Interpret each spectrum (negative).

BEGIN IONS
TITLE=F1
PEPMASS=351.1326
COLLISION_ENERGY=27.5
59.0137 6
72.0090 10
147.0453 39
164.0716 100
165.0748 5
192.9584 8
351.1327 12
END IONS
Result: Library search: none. Formula: undetermined. Small ions: 72.0090 C2H2NO2-, 59.0137 C2H3O2-.

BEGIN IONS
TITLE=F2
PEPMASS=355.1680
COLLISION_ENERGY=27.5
83.0503 53 C5H7O-
257.1897 8
275.2003 14
319.1914 100 C19H27O4-
320.1952 11
355.1684 5 C19H28ClO4- precursor
END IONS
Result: Best ion formula, uncertain: C19H28ClO4-.

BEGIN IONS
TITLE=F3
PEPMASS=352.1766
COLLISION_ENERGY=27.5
102.0561 5 C4H8NO2-
128.0356 4 C5H6NO3-
128.1082 10 C7H14NO-
130.0874 100 C6H12NO2-
146.0459 6 C5H8NO4-
149.0609 4
172.0979 4
308.1863 14 C17H26NO4-
334.1660 6 C18H24NO5-
352.1767 43 C18H26NO6- precursor
END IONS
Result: Tentatively CCC(C)C(NC(=O)CC1CCC(=O)C1CC=CCC(=O)O)C(=O)O or a related isomer (C18H27NO6, [M-H]-). Likely class: Carboxylic acids and derivatives.
Possible structures for C18H27NO6 [M-H]- (probability): CCC(C)C(NC(=O)CC1CCC(=O)C1CC=CCC(=O)O)C(=O)O (0.37); something else (0.63)

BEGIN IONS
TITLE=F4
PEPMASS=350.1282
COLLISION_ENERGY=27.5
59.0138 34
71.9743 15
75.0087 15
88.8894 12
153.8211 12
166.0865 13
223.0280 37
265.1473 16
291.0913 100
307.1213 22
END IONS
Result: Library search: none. Ranked ion formulas (unconfirmed): C17H21ClN3O3-, score 0.38; C14H24NO7S-, score 0.30. Small ions: 75.0087 C2H3O3-, 59.0138 C2H3O2-.

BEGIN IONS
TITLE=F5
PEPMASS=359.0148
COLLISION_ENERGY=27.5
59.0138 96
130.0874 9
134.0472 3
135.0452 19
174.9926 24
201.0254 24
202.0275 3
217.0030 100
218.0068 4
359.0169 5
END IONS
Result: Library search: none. Formula: undetermined. Small ions: 130.0874 C6H12NO2-, 59.0138 C2H3O2-.

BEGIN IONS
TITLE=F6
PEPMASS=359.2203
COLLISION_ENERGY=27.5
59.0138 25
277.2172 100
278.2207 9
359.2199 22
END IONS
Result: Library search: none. Ranked ion formulas (unconfirmed): C20H30F3O2-, score 0.09. Small ions: 59.0138 C2H3O2-.

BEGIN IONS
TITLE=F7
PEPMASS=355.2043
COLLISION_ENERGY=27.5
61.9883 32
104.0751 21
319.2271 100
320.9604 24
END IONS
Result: Best ion formula, uncertain: C20H32ClO3-.

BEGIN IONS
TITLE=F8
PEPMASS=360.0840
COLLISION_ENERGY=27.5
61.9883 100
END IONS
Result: Best ion formula, uncertain: C16H14N3O7-.

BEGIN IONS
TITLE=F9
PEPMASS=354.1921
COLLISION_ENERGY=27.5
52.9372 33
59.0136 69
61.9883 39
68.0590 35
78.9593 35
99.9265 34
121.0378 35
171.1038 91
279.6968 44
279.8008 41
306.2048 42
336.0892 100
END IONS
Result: Best ion formula, uncertain: C18H28NO6-. Much of the strong signal is not assigned to this ion.

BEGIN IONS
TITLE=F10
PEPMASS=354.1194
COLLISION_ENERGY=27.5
51.0407 19
59.0137 99 C2H3O2-
61.9883 31
72.9932 22 C2HO3-
87.0085 36 C3H3O3-
89.8752 22
93.9170 21
149.0091 100 C4H5O6-
179.1082 43 C11H15O2-
227.2680 24
237.1915 22
274.8866 24
338.9523 22
END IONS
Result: Best ion formula, uncertain: C16H20NO8-.

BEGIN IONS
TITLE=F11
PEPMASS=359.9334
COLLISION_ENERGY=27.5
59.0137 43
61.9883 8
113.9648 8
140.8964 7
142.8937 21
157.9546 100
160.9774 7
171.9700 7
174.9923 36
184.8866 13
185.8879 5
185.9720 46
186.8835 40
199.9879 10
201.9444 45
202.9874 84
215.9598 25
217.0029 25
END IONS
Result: Reads as inorganic or metal-containing ion.

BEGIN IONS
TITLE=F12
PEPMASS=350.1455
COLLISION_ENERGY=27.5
59.0138 89 C2H3O2-
61.9882 18
71.0139 17 C3H3O2-
89.0248 13 C3H5O3-
96.0280 11
113.0245 15 C5H5O3-
115.9210 13
116.9286 66
126.9052 29
145.0869 100 C7H13O3-
192.9583 39
236.0222 11
307.6962 12
END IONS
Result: Best ion formula, uncertain: C14H24NO9-.

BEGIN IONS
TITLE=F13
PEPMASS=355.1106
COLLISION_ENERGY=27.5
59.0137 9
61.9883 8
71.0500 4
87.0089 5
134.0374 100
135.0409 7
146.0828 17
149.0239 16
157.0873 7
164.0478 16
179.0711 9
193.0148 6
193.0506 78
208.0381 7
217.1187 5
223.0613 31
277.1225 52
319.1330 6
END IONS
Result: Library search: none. Formula: undetermined. Small ions: 157.0873 C8H13O3-, 146.0828 C6H12NO3-, 59.0137 C2H3O2-.

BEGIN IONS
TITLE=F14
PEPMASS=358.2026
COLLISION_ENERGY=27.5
59.0138 54 C2H3O2-
61.9884 21
152.9168 17
174.9943 20
180.7820 18
194.9275 33
194.9552 29
217.0026 30
276.9316 24
315.1965 100 C20H27O3-
END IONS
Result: Best ion formula, uncertain: C21H28NO4-.

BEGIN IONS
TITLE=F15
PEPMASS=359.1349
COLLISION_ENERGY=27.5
59.0138 100 C2H3O2-
71.0138 8 C3H3O2-
101.0246 4 C4H5O3-
123.0091 8
125.8730 4
137.0248 3
137.0609 48 C8H9O2-
138.0323 13 C7H6O3-•
153.0558 7 C8H9O3-
161.0455 9 C6H9O5-
182.0223 10
197.0455 23 C9H9O5-
217.0031 4
END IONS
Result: Tentatively OCCc1ccc(OC2OC(CO)C(O)C(O)C2O)cc1 or a related isomer (C14H20O7, [M+CH3COO]-).
Possible structures for C14H20O7 [M+CH3COO]- (probability): OCCc1ccc(OC2OC(CO)C(O)C(O)C2O)cc1 (0.65); something else (0.35)

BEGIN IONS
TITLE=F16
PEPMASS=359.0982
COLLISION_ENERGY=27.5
59.0138 84 C2H3O2-
71.0139 31 C3H3O2-
85.0295 8 C4H5O2-
89.0245 26 C3H5O3-
101.0245 15 C4H5O3-
113.0245 12 C5H5O3-
119.0351 9 C4H7O4-
121.0296 8 C7H5O2-
138.0327 6
153.0556 9 C8H9O3-
181.0139 6 C8H5O5-
182.0224 7
196.0377 5
197.0455 44 C9H9O5-
211.0612 9 C10H11O5-
239.0559 28 C11H11O6-
299.0779 6 C13H15O8-
359.0982 100 C15H19O10- precursor
END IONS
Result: Tentatively COc1cc(C(=O)OCC2OC(O)C(O)C(O)C2O)cc(OC)c1O or a related isomer (C15H20O10, [M-H]-). Likely class: Tannins.
Possible structures for C15H20O10 [M-H]- (probability): COc1cc(C(=O)OCC2OC(O)C(O)C(O)C2O)cc(OC)c1O (0.64); something else (0.36)

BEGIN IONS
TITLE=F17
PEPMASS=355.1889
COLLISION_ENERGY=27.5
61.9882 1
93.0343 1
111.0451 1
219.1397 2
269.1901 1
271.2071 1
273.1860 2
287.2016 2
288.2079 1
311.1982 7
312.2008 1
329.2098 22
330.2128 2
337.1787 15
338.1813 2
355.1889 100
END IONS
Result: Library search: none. Formula: undetermined. Mass differences fit H2O to 337.1787, CO2 to 311.1982.

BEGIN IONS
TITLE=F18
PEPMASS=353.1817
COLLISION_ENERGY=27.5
59.0138 100 C2H3O2-
61.9884 6
71.0138 5 C3H3O2-
101.0244 6 C4H5O3-
161.0455 4 C6H9O5-
176.0116 4
191.0353 5 C10H7O4-
293.1602 10 C13H25O7-
295.1388 3
END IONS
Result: Likely formula C13H26O7 ([M+CH3COO]-, ion C15H29O9-).

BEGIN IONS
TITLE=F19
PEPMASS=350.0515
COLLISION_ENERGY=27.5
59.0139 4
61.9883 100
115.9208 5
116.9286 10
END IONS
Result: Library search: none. Ranked ion formulas (unconfirmed): C15H12NO9-, score 0.82.

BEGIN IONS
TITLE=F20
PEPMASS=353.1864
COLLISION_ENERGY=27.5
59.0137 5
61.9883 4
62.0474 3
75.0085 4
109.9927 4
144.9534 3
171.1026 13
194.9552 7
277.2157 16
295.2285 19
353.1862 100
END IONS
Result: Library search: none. Formula: undetermined. Small ions: 171.1026 C9H15O3-, 75.0085 C2H3O3-, 59.0137 C2H3O2-.

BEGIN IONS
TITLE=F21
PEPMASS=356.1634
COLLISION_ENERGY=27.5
59.0137 25 C2H3O2-
61.9882 77
68.8971 28
121.0300 29 C7H5O2-
184.8776 32
192.9587 100
288.1605 63 C17H22NO3-
333.3814 31
END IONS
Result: Best ion formula, uncertain: C18H27ClNO4-.

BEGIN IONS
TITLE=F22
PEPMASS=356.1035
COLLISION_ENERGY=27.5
59.0138 18 C2H3O2-
134.0473 100 C5H4N5- deprotonated adenine
162.0322 7
177.0557 15 C10H9O3-
296.0826 4
END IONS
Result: Likely 5'-methylthioadenosine, CSCC1OC(n2cnc3c(N)ncnc32)C(O)C1O (C11H15N5O3S, [M+CH3COO]-).
Possible structures for C11H15N5O3S [M+CH3COO]- (probability): 5'-methylthioadenosine, CSCC1OC(n2cnc3c(N)ncnc32)C(O)C1O (0.79); something else (0.21)

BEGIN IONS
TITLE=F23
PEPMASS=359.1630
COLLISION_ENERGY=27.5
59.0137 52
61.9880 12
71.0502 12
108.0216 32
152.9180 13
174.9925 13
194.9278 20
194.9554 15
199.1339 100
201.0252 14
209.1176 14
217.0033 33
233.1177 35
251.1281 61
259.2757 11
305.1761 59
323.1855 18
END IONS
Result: Best ion formula, uncertain: C18H28ClO5-.

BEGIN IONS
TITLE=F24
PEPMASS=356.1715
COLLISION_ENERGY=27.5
59.0136 77 C2H3O2-
61.9884 46
82.0286 36
102.0558 91 C4H8NO2-
128.0354 100 C5H6NO3-
208.2142 49
252.1110 46
END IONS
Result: Best ion formula, uncertain: C17H26NO7-.

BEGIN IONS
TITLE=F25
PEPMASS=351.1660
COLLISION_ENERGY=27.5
59.0138 100 C2H3O2-
71.0139 6 C3H3O2-
85.0294 4 C4H5O2-
101.0243 5 C4H5O3-
161.0453 5 C6H9O5-
192.9585 6
291.1447 7 C13H23O7-
307.1295 3
351.1649 3 C15H27O9- precursor
END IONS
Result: Best ion formula, uncertain: C15H27O9-.

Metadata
Study organism: Sagittaria trifolia
Mass spectrometer: Q Exactive
Dataset: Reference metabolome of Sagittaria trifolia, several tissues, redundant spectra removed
